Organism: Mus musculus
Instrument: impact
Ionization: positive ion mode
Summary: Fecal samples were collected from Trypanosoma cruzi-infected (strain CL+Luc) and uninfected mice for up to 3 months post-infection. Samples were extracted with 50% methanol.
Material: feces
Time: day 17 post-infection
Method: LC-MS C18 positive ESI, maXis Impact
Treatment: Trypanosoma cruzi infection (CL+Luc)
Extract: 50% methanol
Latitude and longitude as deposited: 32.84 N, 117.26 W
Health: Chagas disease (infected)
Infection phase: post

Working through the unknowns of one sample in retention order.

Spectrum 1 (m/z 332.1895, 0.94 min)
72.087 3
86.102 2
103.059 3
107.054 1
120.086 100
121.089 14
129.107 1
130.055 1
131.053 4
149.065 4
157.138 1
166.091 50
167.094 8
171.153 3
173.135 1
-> Candidate ion formulas, none certain: C16H30NO4S+ (80% of fragment height).

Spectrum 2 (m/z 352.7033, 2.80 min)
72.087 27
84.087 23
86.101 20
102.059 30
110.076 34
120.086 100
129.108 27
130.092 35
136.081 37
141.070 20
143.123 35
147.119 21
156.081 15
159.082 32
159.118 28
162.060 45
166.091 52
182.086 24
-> Low-mass fragments fit 147.119 C11H15+.

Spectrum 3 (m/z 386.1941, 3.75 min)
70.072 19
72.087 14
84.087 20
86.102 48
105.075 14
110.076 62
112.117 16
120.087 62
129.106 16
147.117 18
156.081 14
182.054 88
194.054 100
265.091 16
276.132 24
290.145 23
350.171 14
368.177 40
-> Precursor loses 2 H2O to 350.171.

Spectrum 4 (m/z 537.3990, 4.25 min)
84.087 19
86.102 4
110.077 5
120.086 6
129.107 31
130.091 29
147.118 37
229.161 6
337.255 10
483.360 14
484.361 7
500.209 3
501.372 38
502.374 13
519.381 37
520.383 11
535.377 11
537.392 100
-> Ion formula probably C35H53O4+.

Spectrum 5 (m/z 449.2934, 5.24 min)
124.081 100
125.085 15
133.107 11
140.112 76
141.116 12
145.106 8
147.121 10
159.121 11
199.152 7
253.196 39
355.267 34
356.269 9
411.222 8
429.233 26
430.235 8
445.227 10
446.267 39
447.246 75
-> Ion formula probably C24H42NaO6+. Another ion of the same compound would help confirm this. Much of the strong signal is not assigned to this ion.

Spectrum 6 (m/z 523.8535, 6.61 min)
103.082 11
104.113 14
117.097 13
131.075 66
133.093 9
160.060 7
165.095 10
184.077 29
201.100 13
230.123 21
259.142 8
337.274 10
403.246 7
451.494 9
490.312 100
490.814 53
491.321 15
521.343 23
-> No confident match or formula.
